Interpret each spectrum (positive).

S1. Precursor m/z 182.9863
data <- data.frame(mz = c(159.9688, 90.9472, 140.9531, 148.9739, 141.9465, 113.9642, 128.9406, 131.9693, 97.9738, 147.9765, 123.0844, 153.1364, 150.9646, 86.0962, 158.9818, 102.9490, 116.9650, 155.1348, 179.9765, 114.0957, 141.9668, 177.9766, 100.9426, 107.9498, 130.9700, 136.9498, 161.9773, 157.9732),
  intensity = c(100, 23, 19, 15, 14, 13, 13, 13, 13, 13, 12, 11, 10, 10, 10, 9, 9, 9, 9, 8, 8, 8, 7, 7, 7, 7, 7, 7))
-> Best ion formula, uncertain: C9H4NaOS+. This scan alone may not settle the call. Some main peaks are unassigned, so the spectrum may be mixed. tR 674 s.

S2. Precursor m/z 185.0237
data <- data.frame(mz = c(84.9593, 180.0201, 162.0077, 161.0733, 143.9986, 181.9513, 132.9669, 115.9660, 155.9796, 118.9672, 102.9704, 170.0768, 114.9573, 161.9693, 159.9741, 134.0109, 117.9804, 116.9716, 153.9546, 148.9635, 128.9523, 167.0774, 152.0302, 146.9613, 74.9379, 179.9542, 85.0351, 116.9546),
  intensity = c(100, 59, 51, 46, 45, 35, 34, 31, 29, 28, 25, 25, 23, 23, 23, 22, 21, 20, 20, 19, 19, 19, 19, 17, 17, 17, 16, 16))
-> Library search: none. No formula scored well. tR 744 s.

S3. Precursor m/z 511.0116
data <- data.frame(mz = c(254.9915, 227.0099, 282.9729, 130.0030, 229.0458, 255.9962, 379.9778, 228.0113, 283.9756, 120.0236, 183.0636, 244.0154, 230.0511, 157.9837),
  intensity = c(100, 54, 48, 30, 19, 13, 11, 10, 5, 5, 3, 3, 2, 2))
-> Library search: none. Ranked ion formulas (unconfirmed): C19H15N2O11S2+, score 0.12. tR 182 s.

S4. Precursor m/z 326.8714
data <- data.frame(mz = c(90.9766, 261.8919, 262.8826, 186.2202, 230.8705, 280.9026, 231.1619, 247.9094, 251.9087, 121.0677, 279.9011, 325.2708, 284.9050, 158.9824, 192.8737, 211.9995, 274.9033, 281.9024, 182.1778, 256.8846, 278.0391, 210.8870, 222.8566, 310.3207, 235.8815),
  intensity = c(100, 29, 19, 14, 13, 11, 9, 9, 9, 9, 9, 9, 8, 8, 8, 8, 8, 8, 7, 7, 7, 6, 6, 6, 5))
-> Reads as inorganic or metal-containing ion. This scan alone may not settle the call. Confidence 0.77. tR 588 s.

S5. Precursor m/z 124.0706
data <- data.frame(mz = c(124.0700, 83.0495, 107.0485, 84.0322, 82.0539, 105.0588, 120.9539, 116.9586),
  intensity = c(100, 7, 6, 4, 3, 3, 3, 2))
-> Best ion formula, uncertain: C2H10N3O3+. This scan alone may not settle the call. tR 487 s.

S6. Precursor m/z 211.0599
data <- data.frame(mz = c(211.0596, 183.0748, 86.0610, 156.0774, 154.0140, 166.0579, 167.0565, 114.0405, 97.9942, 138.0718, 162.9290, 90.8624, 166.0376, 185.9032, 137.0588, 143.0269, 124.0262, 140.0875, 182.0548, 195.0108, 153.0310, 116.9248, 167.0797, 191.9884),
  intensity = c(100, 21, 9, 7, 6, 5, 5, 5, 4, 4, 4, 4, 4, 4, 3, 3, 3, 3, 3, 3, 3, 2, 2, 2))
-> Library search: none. No formula scored well. Precursor loses CH3NO to 166.0376, C2H2O3 to 137.0588. tR 264 s.

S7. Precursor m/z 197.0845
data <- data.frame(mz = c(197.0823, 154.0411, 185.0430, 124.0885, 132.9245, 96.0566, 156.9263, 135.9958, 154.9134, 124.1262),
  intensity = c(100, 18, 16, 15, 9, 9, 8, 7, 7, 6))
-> [M+H]+ of C10H13ClN2; best candidate, uncertain: 1-(3-Chlorophenyl)piperazine, Clc1cccc(N2CCNCC2)c1. tR 412 s.

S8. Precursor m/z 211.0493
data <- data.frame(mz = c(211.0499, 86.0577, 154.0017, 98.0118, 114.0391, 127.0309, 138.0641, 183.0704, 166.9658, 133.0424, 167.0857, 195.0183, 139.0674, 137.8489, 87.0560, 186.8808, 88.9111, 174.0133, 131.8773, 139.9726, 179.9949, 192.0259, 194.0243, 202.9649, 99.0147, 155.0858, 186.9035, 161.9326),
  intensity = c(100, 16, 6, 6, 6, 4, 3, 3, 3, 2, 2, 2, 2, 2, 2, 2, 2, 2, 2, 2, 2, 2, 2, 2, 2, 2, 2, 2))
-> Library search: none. No formula scored well. Fragments with one fitting formula: 87.0560 C3H7N2O+. tR 212 s.

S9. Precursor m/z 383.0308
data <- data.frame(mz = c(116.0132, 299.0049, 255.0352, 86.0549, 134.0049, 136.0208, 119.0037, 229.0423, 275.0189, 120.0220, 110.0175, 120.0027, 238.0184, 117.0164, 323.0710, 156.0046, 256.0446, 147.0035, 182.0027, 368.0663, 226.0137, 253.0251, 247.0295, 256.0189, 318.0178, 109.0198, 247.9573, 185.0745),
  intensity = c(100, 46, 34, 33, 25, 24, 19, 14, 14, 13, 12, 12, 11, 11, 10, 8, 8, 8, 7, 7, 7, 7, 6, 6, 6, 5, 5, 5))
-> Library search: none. Ranked ion formulas (unconfirmed): C11H16N2O9PS+, score 0.20. tR 166 s.

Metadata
Organism listed for the study: Escherichia coli
Instrument: maXis 4G
Study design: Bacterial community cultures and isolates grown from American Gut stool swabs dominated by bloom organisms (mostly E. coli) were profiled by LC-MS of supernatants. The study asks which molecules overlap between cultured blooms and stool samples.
Material: culture supernatant
Extract: solid-phase extraction, methanol eluate
Medium: tryptic soy broth
Project: AMG Bloom Attack
Repository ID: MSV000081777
